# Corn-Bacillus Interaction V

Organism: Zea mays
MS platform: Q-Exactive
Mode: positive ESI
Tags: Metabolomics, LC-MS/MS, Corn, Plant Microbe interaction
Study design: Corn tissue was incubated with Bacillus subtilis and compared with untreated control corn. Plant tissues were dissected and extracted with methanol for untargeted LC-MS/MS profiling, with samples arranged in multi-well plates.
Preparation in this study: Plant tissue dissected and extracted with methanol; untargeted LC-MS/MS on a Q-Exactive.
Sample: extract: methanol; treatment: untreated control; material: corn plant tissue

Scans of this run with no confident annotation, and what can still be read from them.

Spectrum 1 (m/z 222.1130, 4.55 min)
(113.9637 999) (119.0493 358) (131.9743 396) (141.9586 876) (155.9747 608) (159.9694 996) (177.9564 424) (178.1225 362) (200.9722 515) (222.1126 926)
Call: Ion formula probably C12H16NO3+. This scan alone may not settle the call. Some main peaks are unassigned, so the spectrum may be mixed.

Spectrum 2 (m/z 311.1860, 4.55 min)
(111.0441 56)(C6H7O2+) (153.0548 89)(C8H9O3+ (loss of C9H18O2)) (209.1173 999)(C12H17O3+ (loss of C5H10O2)) (210.1205 142) (237.1121 787)(C13H17O4+ (loss of C4H10O)) (238.1154 149) (255.1225 138)(C13H19O5+ (loss of C4H8)) (293.1739 63)(C17H25O4+ (loss of H2O)) (293.2104 108) (311.1852 65)(C17H27O5+ (precursor))
Call: Likely formula C17H26O5 ([M+H]+, ion C17H27O5+).

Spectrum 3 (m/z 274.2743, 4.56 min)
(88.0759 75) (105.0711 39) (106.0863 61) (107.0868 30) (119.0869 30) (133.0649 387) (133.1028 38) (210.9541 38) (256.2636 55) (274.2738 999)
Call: The ion is C16H36NO2+.

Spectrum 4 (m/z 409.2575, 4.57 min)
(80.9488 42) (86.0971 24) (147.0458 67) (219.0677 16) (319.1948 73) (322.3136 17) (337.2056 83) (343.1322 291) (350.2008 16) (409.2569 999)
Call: Ion formula probably C23H37O6+. This scan alone may not settle the call.

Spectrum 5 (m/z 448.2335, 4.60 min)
(133.0648 999)(C9H9O+) (134.0698 111) (151.0772 41) (279.1233 60)(C15H19O5+ (loss of C9H15NO2)) (297.1331 248)(C15H21O6+ (loss of C9H13NO))
Call: Likely formula C24H30O7 ([M+NH4]+, ion C24H34NO7+). This scan alone may not settle the call.

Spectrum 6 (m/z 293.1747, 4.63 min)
(81.0707 128)(C6H9+) (95.0856 180)(C7H11+ (loss of C10H14O4)) (107.0854 133)(C8H11+ (loss of C9H14O4)) (151.1121 150)(C10H15O+ (loss of C7H10O3)) (181.0498 434)(C9H9O4+ (loss of C8H16)) (209.1175 424)(C12H17O3+ (loss of C5H8O)) (237.1119 999)(C13H17O4+ (loss of C4H8)) (238.1157 190) (275.1985 142) (293.1786 413)
Call: Ion formula probably C17H25O4+.

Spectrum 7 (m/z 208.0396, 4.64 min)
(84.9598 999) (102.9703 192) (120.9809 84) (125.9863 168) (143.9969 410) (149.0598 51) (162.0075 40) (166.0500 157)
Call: Reads as calcium adduct ion (CaC7H10N3O2+).

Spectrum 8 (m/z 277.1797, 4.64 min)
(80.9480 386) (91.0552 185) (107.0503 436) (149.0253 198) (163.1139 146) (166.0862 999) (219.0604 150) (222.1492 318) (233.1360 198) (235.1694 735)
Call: Neutral losses: C2H2O to 235.1694. Formula: undetermined. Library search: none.

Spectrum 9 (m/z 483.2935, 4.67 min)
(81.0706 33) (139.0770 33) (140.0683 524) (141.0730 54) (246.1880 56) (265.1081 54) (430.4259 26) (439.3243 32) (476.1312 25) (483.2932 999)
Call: Ion formula probably C24H44NaO8+. This ion alone may not settle the call.

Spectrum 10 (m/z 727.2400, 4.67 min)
(81.0702 117)(C6H9+) (119.0492 93)(C8H7O+) (147.0442 999)(C9H7O2+) (148.0473 103) (167.0705 186)(C9H11O3+) (245.0808 999)(C14H13O4+) (246.0843 166) (367.1179 171)(C21H19O6+) (399.1439 206)(C22H23O7+) (599.5038 396)
Call: Likely formula C40H38O13 ([M+H]+, ion C40H39O13+).
Candidates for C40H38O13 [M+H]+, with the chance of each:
COc1cc(C2OC(c3cc(OC)c(O)c(OC)c3)C(COC(=O)C=Cc3ccc(O)cc3)C2COC(=O)C=Cc2ccc(O)cc2)cc(C=O)c1O: 10%
none of these: 90%

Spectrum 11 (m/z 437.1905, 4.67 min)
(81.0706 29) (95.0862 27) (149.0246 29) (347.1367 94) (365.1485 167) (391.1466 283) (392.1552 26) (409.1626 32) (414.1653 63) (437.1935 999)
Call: Fragments with one fitting formula: 95.0862 C7H11+, 81.0706 C6H9+. Formula: undetermined. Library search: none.

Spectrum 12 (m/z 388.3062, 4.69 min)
(81.0706 320)(C6H9+) (89.0605 650) (95.0862 324)(C7H11+) (99.0813 223)(C6H11O+) (109.1021 273)(C8H13+) (123.1176 399)(C9H15+) (147.0451 638)(C9H7O2+) (195.1400 231) (293.2156 999) (349.1439 273)
Call: Ion formula probably C21H42NO5+.

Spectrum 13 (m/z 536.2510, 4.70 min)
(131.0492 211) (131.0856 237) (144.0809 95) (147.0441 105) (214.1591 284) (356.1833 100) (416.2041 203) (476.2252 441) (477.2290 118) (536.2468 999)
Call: Fragments with one fitting formula: 144.0809 C10H10N+, 131.0856 C10H11+. Formula: undetermined. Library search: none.

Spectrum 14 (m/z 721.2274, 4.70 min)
(103.0548 123)(C8H7+) (131.0492 999)(C9H7O+) (147.0440 528)(C9H7O2+) (161.0615 222) (163.0754 290)(C10H11O2+) (176.0466 133)(C10H8O3+•) (185.0575 316)(C10H10NaO2+) (231.0667 208) (395.1160 205)(C13H24NaO12+) (557.1870 135)
Call: Tentatively Dadahol A, COc1cc(C(O)C(COC(=O)C=Cc2ccc(O)cc2)Oc2c(OC)cc(C=CCOC(=O)C=Cc3ccc(O)cc3)cc2OC)ccc1O (C39H38O12, [M+Na]+). This scan alone may not settle the call.
Candidates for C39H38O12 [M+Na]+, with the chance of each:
Dadahol A, COc1cc(C(O)C(COC(=O)C=Cc2ccc(O)cc2)Oc2c(OC)cc(C=CCOC(=O)C=Cc3ccc(O)cc3)cc2OC)ccc1O: 53%
none of these: 47%

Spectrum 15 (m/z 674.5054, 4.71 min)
(99.0805 56)(C6H11O+) (101.0971 45)(C6H13O+) (115.0754 127)(C6H11O2+) (117.0910 999)(C6H13O2+) (118.0958 65) (133.0858 50)(C6H13O3+) (175.1330 421)(C9H19O3+) (233.1751 136)(C12H25O4+) (447.3478 123) (448.3573 40)
Call: [M+NH4]+ of C33H68O12, probably PPG (11), CC(O)COC(C)COC(C)COC(C)COC(C)COC(C)COC(C)COC(C)COC(C)COC(C)COC(C)CO. Class: Organooxygen compounds.
Candidates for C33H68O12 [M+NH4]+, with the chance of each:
PPG (11), CC(O)COC(C)COC(C)COC(C)COC(C)COC(C)COC(C)COC(C)COC(C)COC(C)COC(C)CO: 70%
none of these: 30%

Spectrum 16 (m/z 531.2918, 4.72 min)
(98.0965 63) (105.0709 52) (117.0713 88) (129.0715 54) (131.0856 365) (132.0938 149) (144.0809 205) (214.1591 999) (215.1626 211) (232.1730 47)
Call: Fragments with one fitting formula: 144.0809 C10H10N+, 131.0856 C10H11+, 98.0965 C6H12N+. Formula: undetermined. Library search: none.

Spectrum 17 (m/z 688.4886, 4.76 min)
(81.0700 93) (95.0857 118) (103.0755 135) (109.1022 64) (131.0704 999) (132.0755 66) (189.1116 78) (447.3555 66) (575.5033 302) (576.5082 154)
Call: Fragments with one fitting formula: 131.0704 C6H11O3+, 103.0755 C5H11O2+, 95.0857 C7H11+, 81.0700 C6H9+. Formula: undetermined. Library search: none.

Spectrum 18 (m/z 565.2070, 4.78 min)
(105.0700 298)(C8H9+) (133.0648 432)(C9H9O+) (147.0441 662)(C9H7O2+) (148.0498 74) (161.0598 999)(C10H9O2+) (162.0654 147) (177.0548 149)(C10H9O3+) (191.0703 324)(C11H11O3+) (193.0861 271)(C11H13O3+) (209.0809 81)(C11H13O4+)
Call: Ion formula probably C31H33O10+.
Candidates, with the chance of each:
COc1cc(C(O)C(C)Oc2c(OC)cc(C=CCOC(=O)C=Cc3ccc(O)cc3)cc2OC)cc2c1OCO2 as [M+H]+ (in silico): 8%
COc1cc(C(O)C(COC(=O)C=Cc2ccc(O)cc2)Oc2c(OC)cc(C=CCO)cc2OC)cc(OC)c1O as [M+H-H2O]+ (in silico): 3%
none of these: 89%

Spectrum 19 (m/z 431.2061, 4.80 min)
(107.0855 107)(C8H11+) (119.0855 999)(C9H11+) (120.0888 53) (133.0648 65)(C9H9O+) (135.0804 354)(C9H11O+)
Call: Ion formula probably C24H31O7+.

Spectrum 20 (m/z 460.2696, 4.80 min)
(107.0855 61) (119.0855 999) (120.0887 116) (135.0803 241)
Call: Fragments with one fitting formula: 135.0803 C9H11O+, 119.0855 C9H11+, 107.0855 C8H11+. Formula: undetermined. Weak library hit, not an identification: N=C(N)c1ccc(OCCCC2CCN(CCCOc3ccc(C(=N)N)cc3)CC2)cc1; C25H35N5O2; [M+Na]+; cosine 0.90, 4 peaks.

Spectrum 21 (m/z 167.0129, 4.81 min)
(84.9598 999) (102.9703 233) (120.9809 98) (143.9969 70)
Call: Reads as inorganic or metal-containing ion.

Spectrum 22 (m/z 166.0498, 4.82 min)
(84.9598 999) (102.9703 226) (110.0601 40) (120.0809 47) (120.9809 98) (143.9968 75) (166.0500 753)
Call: Reads as calcium adduct ion (CaC2H12N3O3+).

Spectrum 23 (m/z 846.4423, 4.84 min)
(107.0856 46)(C8H11+) (119.0856 999)(C9H11+) (120.0889 95) (135.0804 268)(C9H11O+) (281.1378 56)(C15H21O5+) (415.2115 186)(C24H31O6+) (416.2147 54)
Call: Ion formula probably C48H64NO12+. This ion alone may not settle the call.

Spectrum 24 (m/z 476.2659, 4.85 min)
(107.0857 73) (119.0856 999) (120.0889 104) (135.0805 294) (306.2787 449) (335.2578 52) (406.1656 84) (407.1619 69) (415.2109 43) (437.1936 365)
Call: Fragments with one fitting formula: 135.0805 C9H11O+, 119.0856 C9H11+, 107.0857 C8H11+. Formula: undetermined. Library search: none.

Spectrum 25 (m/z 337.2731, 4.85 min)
(79.0544 123)(C6H7+) (81.0701 552)(C6H9+) (83.0857 257)(C6H11+) (93.0700 164)(C7H9+) (95.0856 500)(C7H11+) (97.1012 121)(C7H13+) (107.0855 127)(C8H11+) (109.1013 256)(C8H13+) (227.0525 145) (337.2728 999)(C21H37O3+ (precursor))
Call: A weak lead: MG 18:2, C21H38O4, [M+H-H2O]+.

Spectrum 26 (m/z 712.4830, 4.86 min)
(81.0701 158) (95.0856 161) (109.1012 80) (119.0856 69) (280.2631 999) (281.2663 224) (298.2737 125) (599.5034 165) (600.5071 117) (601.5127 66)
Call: Fragments with one fitting formula: 119.0856 C9H11+, 109.1012 C8H13+, 95.0856 C7H11+, 81.0701 C6H9+. Formula: undetermined. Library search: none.

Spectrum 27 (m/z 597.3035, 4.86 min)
(81.0700 229)(C6H9+) (83.0856 85)(C6H11+) (93.0699 69)(C7H9+) (95.0856 215)(C7H11+) (97.1012 55)(C7H13+) (109.1012 97)(C8H13+) (121.1011 46)(C9H13+) (123.1167 52)(C9H15+) (337.2734 999)(C21H37O3+) (338.2768 259)
Call: A weak lead: LPI 18:2, C27H49O12P, [M+H]+.

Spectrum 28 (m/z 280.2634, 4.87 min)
(81.0701 168)(C6H9+ (loss of C12H25NO)) (83.0865 70)(C6H11+ (loss of C12H23NO)) (93.0701 85)(C7H9+ (loss of C11H25NO)) (95.0855 184)(C7H11+ (loss of C11H23NO)) (107.0856 227)(C8H11+ (loss of C10H23NO)) (109.1012 124)(C8H13+ (loss of C10H21NO)) (119.0870 95) (135.0805 373)(C9H11O+ (loss of C9H23N)) (250.2568 81) (280.2631 999)(C18H34NO+ (precursor))
Call: A weak lead: FA 18:2 amide, C18H33NO, [M+H]+. This scan alone may not settle the call.

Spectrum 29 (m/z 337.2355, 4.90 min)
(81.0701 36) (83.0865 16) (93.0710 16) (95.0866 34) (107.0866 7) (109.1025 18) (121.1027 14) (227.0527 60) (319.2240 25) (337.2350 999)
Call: Likely formula C18H34O4 ([M+Na]+, ion C18H34NaO4+).

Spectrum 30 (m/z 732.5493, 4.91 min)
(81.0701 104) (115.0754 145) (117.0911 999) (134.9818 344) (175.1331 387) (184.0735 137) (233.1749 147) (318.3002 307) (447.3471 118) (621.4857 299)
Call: Fragments with one fitting formula: 117.0911 C6H13O2+, 115.0754 C6H11O2+, 81.0701 C6H9+. Formula: undetermined. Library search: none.

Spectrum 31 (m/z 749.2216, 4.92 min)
(147.0441 569)(C9H7O2+) (161.0598 219)(C10H9O2+) (184.0497 302)(C10H9NaO2+•) (185.0573 168)(C10H10NaO2+) (215.0681 999)(C11H12NaO3+) (230.0553 161)(C11H11NaO4+•) (371.1130 300)(C20H19O7+) (378.1072 153)(C20H19NaO6+•) (393.0946 540)(C20H18NaO7+) (749.2221 166)(C40H38NaO13+ (precursor))
Call: Likely formula C40H38O13 ([M+Na]+, ion C40H38NaO13+).

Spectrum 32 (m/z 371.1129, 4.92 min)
(119.0493 104)(C8H7O+) (124.0868 59) (147.0442 999)(C9H7O2+) (148.0475 110) (181.0496 200)(C9H9O4+ (loss of C11H10O3)) (371.1136 128)(C20H19O7+ (precursor))
Call: Likely formula C20H18O7 ([M+H]+, ion C20H19O7+).
Candidates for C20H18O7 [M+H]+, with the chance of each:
COc1cc(C=CC(=O)OC(=O)C=Cc2ccc(O)cc2)cc(OC)c1O: 11%
COc1cc(C=CC(=O)Oc2ccc(C=CC(=O)O)cc2)cc(OC)c1O (in silico): 5%
COc1cc(C=CC(=O)O)cc(OC)c1OC(=O)C=Cc1ccc(O)cc1 (in silico): 3%
none of these: 81%

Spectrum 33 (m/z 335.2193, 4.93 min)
(81.0701 101)(C6H9+) (83.0857 40)(C6H11+) (95.0856 113)(C7H11+) (97.1012 29)(C7H13+) (107.0855 27)(C8H11+) (109.1012 63)(C8H13+) (123.1170 35)(C9H15+) (195.0992 38)(C9H16NaO3+ (loss of C9H16O)) (263.2373 25) (335.2190 999)(C18H32NaO4+ (precursor))
Call: Likely formula C18H32O4 ([M+Na]+, ion C18H32NaO4+).

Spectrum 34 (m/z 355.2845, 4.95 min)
(81.0701 535)(C6H9+) (95.0856 565)(C7H11+) (109.1013 382)(C8H13+) (121.1012 189)(C9H13+) (123.1168 187)(C9H15+) (147.0441 999) (193.0859 245) (245.2262 375)(C18H29+ (loss of C3H10O4)) (263.2368 383)(C18H31O+ (loss of C3H8O3)) (337.2737 259)(C21H37O3+ (loss of H2O))
Call: The ion is C21H39O4+. Class: Fatty Acyls.
